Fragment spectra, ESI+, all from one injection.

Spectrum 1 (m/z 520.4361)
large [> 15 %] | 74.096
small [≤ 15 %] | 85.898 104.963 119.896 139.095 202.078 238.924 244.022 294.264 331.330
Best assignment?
Low-mass fragments fit 74.096 C4H12N+. Tentative formulas, best first: C32H58NO4+ (34% of fragment height). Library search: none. It comes off at 21.5 min.

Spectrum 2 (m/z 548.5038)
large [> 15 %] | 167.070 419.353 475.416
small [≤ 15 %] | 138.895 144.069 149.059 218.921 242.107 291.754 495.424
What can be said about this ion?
The ion is C35H66NO3+. It comes off at 21.9 min.

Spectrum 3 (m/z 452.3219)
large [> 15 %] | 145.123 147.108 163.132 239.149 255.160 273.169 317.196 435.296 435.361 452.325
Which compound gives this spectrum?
Low-mass fragments fit 163.132 C8H19O3+. No confident formula. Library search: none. It comes off at 21.3 min.

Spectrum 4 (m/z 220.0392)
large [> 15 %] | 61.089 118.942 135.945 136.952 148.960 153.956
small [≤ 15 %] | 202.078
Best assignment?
Reads as inorganic or metal-containing ion. It comes off at 21.8 min.

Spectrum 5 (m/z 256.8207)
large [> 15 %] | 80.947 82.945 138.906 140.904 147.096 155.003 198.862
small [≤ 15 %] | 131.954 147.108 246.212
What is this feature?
Reads as inorganic or metal-containing ion. It comes off at 21.8 min.

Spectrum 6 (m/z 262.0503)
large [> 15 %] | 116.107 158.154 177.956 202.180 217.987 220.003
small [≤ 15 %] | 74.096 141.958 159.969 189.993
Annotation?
Mass differences fit C3H6 to 220.003. No confident formula. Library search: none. It comes off at 21.9 min.

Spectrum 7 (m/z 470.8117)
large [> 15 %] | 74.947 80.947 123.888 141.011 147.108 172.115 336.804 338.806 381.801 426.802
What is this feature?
Reads as inorganic or metal-containing ion. It comes off at 21.7 min.

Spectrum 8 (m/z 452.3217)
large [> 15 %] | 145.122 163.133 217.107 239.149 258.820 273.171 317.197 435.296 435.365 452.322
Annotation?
Ion formula probably C22H46NO8+. It comes off at 21.8 min.

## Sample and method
Acquired on: Orbitrap ID-X
Preparation in this study: Reverse phase Acquity HSS T3 column (2.1x150 mm, 1.8 um), ACN/water and IPA/ACN with ammonium formate and formic acid, 23 min gradient; Orbitrap ID-X, positive mode, MSn with ion trap MS3.
Sample metadata: method: reverse phase, positive mode, MS/MS without DDA, Orbitrap ID-X; run type: pooled QC
Study: Komagataella phaffii lipids RP IDX
